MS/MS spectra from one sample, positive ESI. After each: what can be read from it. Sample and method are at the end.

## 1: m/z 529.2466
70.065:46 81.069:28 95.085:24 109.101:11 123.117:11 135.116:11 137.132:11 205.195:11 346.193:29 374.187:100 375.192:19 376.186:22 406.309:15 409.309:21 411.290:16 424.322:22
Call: Fragments with one fitting formula: 109.101 C8H13+, 95.085 C7H11+, 81.069 C6H9+, 70.065 C4H8N+. Possible markers: 70.065 (proline immonium). Observed at 11.2 min.

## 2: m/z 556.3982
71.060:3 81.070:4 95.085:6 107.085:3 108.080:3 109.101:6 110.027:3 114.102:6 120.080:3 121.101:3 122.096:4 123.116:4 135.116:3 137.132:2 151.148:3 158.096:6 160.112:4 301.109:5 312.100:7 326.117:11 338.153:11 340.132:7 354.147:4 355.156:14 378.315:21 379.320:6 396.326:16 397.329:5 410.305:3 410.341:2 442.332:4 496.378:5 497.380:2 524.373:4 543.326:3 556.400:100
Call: Candidate ion formulas, none certain: C34H54NO5+ (67% of fragment height). Mass differences fit CH4O to 524.373, C2H4O2 to 496.378, C6H10O4 to 410.341. Fragments with one fitting formula: 160.112 C11H14N+, 158.096 C11H12N+, 122.096 C8H12N+, 120.080 C8H10N+, 109.101 C8H13+, 95.085 C7H11+, 81.070 C6H9+, 71.060 C3H7N2+. Observed at 11.3 min.

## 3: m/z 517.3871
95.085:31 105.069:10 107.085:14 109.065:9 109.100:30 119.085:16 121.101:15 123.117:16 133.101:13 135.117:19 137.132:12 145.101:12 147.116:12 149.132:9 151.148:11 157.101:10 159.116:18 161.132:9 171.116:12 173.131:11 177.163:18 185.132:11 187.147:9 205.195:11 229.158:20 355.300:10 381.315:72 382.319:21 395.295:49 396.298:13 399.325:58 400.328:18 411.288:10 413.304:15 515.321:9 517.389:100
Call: Likely formula C32H52O5 ([M+H]+, ion C32H53O5+). Confidence 0.79. Observed at 11.3 min.

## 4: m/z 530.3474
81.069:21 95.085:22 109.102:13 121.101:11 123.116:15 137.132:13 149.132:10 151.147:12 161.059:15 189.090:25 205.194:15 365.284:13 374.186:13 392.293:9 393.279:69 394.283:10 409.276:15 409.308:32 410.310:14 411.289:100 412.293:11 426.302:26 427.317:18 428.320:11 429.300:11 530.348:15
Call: Best ion formula, uncertain: C31H48NO6+. Confidence 0.60. Observed at 11.4 min.

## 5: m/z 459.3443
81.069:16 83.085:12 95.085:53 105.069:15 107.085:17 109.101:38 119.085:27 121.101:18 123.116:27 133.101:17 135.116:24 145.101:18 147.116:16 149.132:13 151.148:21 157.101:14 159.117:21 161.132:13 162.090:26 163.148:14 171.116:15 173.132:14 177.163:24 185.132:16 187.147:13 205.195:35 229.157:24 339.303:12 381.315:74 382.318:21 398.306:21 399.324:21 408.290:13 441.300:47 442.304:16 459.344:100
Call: Likely formula C29H46O4 ([M+H]+, ion C29H47O4+). Confidence 0.72. Observed at 11.5 min.

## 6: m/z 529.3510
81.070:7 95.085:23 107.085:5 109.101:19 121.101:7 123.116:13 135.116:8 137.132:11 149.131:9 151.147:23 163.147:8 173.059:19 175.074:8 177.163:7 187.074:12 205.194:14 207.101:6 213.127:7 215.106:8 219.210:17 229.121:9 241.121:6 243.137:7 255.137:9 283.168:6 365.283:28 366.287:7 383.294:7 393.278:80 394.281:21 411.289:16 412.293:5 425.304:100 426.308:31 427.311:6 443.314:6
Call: Likely formula C32H48O6 ([M+H]+, ion C32H49O6+). Confidence 0.85. Observed at 11.6 min.
Structure candidates for C32H48O6 [M+H]+, most likely first: 0.08 CCC1(C)CCCC2(C)C1CCC1(C)C2CC(OC(=O)CC(C)O)C2(C)C3=C(C=CC12)C(C)(OC)OC3=O (in silico) | 0.05 CCC(O)CC(=O)OC1CC2C3(C)CCCC(C)(CC)C3CCC2(C)C2C=CC3=C(C(=O)OC3(C)O)C12C | 0.87 something else

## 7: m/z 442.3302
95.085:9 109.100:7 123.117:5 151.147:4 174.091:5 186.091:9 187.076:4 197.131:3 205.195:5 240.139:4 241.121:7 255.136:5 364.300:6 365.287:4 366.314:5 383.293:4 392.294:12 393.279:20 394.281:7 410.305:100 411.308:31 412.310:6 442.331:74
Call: Best ion formula, uncertain: C28H44NO3+. Confidence 0.61. Observed at 11.6 min.

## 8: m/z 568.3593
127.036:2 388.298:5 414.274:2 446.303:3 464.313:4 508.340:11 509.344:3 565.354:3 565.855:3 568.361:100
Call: Best ion formula, uncertain: C32H51NNaO6+. Confidence 0.80. Observed at 11.6 min.

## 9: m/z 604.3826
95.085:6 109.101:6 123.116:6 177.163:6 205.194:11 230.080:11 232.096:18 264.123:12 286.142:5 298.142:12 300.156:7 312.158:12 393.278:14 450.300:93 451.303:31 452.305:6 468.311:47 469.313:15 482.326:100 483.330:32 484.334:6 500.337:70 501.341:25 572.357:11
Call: Candidate ion formulas, none certain: C32H55NNaO8+ (100% of fragment height). Mass differences fit CH4O to 572.357. Fragments with one fitting formula: 109.101 C8H13+, 95.085 C7H11+. Observed at 11.6 min.

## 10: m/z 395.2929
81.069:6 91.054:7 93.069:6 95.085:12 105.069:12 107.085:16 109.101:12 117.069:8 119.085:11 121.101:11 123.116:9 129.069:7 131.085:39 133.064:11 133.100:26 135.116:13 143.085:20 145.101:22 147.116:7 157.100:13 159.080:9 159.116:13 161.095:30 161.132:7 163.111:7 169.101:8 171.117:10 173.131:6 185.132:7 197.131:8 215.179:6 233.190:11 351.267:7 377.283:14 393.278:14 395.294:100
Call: Best ion formula, uncertain: C27H39O2+. This spectrum alone may not be enough to confirm it. Confidence 0.57. Observed at 11.8 min.

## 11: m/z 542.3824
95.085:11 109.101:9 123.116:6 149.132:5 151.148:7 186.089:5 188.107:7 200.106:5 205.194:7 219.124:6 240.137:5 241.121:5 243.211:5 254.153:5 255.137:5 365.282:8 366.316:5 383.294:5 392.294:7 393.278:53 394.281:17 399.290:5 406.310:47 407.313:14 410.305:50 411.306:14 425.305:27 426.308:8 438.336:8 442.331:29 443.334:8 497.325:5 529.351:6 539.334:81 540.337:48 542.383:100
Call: Fragments with one fitting formula: 109.101 C8H13+, 95.085 C7H11+. Observed at 11.8 min.

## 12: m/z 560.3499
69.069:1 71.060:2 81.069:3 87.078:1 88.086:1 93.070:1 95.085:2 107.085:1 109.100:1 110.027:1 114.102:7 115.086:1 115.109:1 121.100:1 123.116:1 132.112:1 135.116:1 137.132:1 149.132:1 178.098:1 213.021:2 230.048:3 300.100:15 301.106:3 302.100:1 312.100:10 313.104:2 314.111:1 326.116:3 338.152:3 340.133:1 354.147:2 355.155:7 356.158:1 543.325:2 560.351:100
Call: Mass differences fit NH3 to 543.325. Fragments with one fitting formula: 107.085 C8H11+, 93.070 C7H9+, 88.086 C3H10N3+, 81.069 C6H9+, 71.060 C3H7N2+, 69.069 C5H9+. Observed at 11.8 min.

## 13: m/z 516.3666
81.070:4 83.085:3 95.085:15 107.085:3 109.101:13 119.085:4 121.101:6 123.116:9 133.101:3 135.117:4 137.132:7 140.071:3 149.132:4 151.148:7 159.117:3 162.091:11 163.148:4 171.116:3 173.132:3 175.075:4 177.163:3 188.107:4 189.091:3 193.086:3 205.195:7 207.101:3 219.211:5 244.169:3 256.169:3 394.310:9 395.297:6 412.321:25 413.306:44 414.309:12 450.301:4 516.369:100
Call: Best ion formula, uncertain: C31H50NO5+. This ion alone may not settle the call. Confidence 0.87. Observed at 11.9 min.

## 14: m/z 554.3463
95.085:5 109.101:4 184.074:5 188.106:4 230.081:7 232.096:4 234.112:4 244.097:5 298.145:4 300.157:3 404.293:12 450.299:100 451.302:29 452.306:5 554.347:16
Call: Candidate ion formulas, none certain: C33H48NO6+ (95% of fragment height). Observed at 12.1 min.

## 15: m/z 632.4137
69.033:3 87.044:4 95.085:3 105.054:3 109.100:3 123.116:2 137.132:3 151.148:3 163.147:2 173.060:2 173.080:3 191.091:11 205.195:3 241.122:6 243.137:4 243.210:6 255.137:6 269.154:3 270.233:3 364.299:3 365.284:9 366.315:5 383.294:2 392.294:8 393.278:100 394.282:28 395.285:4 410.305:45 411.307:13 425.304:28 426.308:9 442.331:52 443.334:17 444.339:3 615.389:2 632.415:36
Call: Candidate ion formulas, none certain: C36H58NO8+ (100% of fragment height). Observed at 12.1 min.

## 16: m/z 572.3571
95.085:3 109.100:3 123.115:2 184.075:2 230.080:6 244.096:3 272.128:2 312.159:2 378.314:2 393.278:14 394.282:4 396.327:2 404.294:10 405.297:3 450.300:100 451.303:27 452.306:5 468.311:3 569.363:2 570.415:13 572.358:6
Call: Candidate ion formulas, none certain: C33H50NO7+ (82% of fragment height). If right, neutral C33H49NO7, [M+H]+. Observed at 12.1 min.

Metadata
Organism: Mycale (sponge)
Run details: extract: dichloromethane-methanol (1:1); setting: Solomon Islands; material: frozen sponge tissue; method: C18 reversed phase, positive ESI, Bruker ImpactII Qq-TOF
Data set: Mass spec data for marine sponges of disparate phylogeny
